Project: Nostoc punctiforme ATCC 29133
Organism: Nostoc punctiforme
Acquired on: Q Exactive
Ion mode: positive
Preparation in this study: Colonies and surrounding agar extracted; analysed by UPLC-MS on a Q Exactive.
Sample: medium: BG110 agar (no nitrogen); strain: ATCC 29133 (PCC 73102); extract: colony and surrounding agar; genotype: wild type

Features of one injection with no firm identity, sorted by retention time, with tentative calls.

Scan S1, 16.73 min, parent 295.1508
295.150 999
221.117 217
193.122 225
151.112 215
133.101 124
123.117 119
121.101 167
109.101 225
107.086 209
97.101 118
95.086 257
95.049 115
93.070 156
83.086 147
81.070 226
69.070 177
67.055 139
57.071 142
Low-mass fragments fit 133.101 C10H13+, 123.117 C9H15+, 121.101 C9H13+, 109.101 C8H13+, 107.086 C8H11+, 97.101 C7H13+, 95.086 C7H11+, 95.049 C6H7O+, 93.070 C7H9+, 83.086 C6H11+, 81.070 C6H9+, 69.070 C5H9+, 67.055 C5H7+, 57.071 C4H9+. No formula scored well. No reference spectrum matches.

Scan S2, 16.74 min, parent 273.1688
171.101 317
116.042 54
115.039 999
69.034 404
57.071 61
Low-mass fragments fit 115.039 C5H7O3+, 69.034 C4H5O+, 57.071 C4H9+. No formula scored well. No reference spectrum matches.

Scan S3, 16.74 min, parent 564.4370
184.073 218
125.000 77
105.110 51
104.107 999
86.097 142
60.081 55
Low-mass fragments fit 104.107 C5H14NO+, 86.097 C5H12N+, 60.081 C3H10N+. No formula scored well. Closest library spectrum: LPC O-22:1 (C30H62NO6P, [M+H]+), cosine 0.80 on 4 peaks; too weak to name it.

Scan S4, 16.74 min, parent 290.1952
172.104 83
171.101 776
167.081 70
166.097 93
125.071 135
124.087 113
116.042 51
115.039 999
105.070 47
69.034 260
Low-mass fragments fit 166.097 C8H12N3O+, 124.087 C6H10N3+, 115.039 C5H7O3+, 69.034 C4H5O+. No formula scored well. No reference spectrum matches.

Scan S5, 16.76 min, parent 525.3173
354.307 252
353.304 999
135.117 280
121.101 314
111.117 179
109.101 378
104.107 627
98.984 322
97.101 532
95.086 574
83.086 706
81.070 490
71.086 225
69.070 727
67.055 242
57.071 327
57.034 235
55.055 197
Low-mass fragments fit 135.117 C10H15+, 121.101 C9H13+, 111.117 C8H15+, 109.101 C8H13+, 104.107 C5H14NO+, 97.101 C7H13+, 95.086 C7H11+, 83.086 C6H11+, 81.070 C6H9+, 71.086 C5H11+, 69.070 C5H9+, 67.055 C5H7+, 57.071 C4H9+, 57.034 C3H5O+, 55.055 C4H7+. No formula scored well. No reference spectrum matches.

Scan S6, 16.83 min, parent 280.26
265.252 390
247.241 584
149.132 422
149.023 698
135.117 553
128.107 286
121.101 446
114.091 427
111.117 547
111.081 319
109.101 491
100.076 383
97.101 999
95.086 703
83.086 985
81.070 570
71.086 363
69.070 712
Low-mass fragments fit 71.086 C5H11+, 69.070 C5H9+. No formula scored well. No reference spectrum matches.

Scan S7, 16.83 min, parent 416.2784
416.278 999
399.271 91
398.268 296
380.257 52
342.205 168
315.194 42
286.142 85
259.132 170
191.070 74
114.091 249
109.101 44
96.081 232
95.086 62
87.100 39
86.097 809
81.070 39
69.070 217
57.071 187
Low-mass fragments fit 114.091 C6H12NO+, 109.101 C8H13+, 96.081 C6H10N+, 95.086 C7H11+, 86.097 C5H12N+, 69.070 C5H9+, 57.071 C4H9+. No formula scored well. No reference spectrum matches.

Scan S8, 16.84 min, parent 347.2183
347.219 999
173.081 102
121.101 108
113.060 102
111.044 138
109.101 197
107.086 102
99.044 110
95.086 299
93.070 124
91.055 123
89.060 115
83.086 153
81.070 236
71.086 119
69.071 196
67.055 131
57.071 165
Low-mass fragments fit 121.101 C9H13+, 113.060 C6H9O2+, 111.044 C6H7O2+, 109.101 C8H13+, 107.086 C8H11+, 99.044 C5H7O2+, 95.086 C7H11+, 93.070 C7H9+, 91.055 C7H7+, 89.060 C4H9O2+, 83.086 C6H11+, 81.070 C6H9+, 71.086 C5H11+, 69.071 C5H9+, 67.055 C5H7+, 57.071 C4H9+. No formula scored well. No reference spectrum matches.

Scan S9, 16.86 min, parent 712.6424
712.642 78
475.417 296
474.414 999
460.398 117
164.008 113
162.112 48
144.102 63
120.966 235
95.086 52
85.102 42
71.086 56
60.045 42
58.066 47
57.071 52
Low-mass fragments fit 95.086 C7H11+, 71.086 C5H11+, 57.071 C4H9+. No formula scored well. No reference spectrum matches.

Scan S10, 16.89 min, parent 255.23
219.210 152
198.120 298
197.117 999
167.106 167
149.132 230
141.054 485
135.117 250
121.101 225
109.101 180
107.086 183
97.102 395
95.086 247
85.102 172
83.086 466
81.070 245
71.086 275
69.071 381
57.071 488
Low-mass fragments fit 109.101 C8H13+. No formula scored well. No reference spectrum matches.

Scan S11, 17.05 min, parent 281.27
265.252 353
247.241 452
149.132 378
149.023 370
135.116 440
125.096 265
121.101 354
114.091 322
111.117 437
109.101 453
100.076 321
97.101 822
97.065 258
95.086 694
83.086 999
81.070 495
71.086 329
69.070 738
Low-mass fragments fit 81.070 C6H9+, 71.086 C5H11+, 69.070 C5H9+. No formula scored well. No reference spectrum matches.

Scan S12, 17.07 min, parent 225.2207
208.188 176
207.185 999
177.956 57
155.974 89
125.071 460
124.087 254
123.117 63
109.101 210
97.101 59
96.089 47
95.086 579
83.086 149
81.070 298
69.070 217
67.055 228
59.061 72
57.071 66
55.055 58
Low-mass fragments fit 123.117 C9H15+, 109.101 C8H13+, 97.101 C7H13+, 95.086 C7H11+, 83.086 C6H11+, 81.070 C6H9+, 69.070 C5H9+, 67.055 C5H7+, 57.071 C4H9+, 55.055 C4H7+. No formula scored well. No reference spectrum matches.

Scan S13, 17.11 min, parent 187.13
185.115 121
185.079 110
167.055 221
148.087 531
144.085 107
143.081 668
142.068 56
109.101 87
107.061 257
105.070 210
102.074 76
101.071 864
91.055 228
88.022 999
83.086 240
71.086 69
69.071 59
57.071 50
Low-mass fragments fit 143.081 C6H11N2O2+. No formula scored well. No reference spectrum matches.

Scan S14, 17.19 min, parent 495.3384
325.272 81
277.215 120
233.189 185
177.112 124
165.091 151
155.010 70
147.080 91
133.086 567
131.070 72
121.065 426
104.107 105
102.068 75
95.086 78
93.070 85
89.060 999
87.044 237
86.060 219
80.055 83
Low-mass fragments fit 104.107 C5H14NO+, 95.086 C7H11+, 93.070 C7H9+, 89.060 C4H9O2+, 87.044 C4H7O2+, 86.060 C4H8NO+. No formula scored well. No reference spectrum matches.

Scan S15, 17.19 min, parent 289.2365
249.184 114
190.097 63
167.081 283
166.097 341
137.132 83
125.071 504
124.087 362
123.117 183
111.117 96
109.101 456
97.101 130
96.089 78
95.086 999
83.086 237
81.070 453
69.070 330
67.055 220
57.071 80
Low-mass fragments fit 124.087 C6H10N3+, 111.117 C8H15+, 97.101 C7H13+, 83.086 C6H11+, 81.070 C6H9+, 69.070 C5H9+, 67.055 C5H7+, 57.071 C4H9+. No formula scored well. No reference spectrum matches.

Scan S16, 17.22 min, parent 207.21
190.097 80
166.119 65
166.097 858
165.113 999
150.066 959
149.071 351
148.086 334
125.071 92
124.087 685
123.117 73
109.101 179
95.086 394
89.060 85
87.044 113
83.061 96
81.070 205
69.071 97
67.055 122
Low-mass fragments fit 123.117 C9H15+, 109.101 C8H13+, 95.086 C7H11+, 81.070 C6H9+, 69.071 C5H9+, 67.055 C5H7+. No formula scored well. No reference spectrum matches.

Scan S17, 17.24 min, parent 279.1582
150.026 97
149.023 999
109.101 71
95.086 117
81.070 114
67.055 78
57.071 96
Low-mass fragments fit 109.101 C8H13+, 95.086 C7H11+, 81.070 C6H9+, 67.055 C5H7+, 57.071 C4H9+. No formula scored well. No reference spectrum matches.

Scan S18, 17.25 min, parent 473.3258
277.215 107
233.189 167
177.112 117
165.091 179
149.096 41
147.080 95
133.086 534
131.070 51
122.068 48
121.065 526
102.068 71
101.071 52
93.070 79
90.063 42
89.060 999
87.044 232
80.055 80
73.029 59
Low-mass fragments fit 101.071 C4H9N2O+, 93.070 C7H9+, 89.060 C4H9O2+, 87.044 C4H7O2+, 73.029 C3H5O2+. No formula scored well. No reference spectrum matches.

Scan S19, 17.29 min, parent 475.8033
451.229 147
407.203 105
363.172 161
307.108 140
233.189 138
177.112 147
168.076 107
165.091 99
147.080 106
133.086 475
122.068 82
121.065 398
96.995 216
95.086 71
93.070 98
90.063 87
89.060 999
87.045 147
Low-mass fragments fit 168.076 C7H10N3O2+, 121.065 C8H9O+, 95.086 C7H11+, 93.070 C7H9+, 89.060 C4H9O2+, 87.045 C4H7O2+. No formula scored well. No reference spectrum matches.

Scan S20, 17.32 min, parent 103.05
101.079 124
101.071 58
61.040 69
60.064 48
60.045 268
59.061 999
Low-mass fragments fit 60.045 C2H6NO+, 59.061 C2H7N2+. No formula scored well. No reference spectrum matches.

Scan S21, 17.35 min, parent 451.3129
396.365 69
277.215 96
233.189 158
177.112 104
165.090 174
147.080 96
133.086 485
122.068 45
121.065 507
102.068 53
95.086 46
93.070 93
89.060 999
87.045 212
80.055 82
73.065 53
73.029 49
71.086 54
Low-mass fragments fit 121.065 C8H9O+, 93.070 C7H9+, 89.060 C4H9O2+, 87.045 C4H7O2+, 73.065 C4H9O+, 71.086 C5H11+. No formula scored well. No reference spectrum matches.

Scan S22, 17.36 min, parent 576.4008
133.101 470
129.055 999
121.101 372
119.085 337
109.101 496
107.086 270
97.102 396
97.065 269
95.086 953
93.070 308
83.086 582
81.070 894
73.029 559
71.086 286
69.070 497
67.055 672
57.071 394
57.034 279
Low-mass fragments fit 133.101 C10H13+, 121.101 C9H13+, 119.085 C9H11+, 109.101 C8H13+, 107.086 C8H11+, 97.102 C7H13+, 97.065 C6H9O+, 95.086 C7H11+, 93.070 C7H9+, 83.086 C6H11+, 81.070 C6H9+, 73.029 C3H5O2+, 71.086 C5H11+, 69.070 C5H9+, 67.055 C5H7+, 57.071 C4H9+, 57.034 C3H5O+. No formula scored well. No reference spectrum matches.

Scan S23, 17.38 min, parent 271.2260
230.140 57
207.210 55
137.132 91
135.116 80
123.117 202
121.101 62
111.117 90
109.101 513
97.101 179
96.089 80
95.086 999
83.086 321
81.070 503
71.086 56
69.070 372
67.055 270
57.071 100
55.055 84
Low-mass fragments fit 137.132 C10H17+, 123.117 C9H15+, 111.117 C8H15+, 109.101 C8H13+, 97.101 C7H13+, 95.086 C7H11+, 83.086 C6H11+, 81.070 C6H9+, 71.086 C5H11+, 69.070 C5H9+, 67.055 C5H7+, 57.071 C4H9+, 55.055 C4H7+. No formula scored well. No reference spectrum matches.

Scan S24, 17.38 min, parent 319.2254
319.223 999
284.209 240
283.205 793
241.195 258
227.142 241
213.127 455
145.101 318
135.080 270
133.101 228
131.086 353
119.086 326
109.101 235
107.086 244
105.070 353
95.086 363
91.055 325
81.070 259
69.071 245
Low-mass fragments fit 145.101 C11H13+, 133.101 C10H13+, 131.086 C10H11+, 119.086 C9H11+, 109.101 C8H13+, 107.086 C8H11+, 105.070 C8H9+, 95.086 C7H11+, 91.055 C7H7+, 81.070 C6H9+, 69.071 C5H9+. No formula scored well. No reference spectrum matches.

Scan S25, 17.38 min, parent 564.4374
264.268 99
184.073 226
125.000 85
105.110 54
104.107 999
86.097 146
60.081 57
Low-mass fragments fit 104.107 C5H14NO+, 86.097 C5H12N+, 60.081 C3H10N+. No formula scored well. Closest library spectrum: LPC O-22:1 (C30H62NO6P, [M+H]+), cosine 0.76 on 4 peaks; too weak to name it.
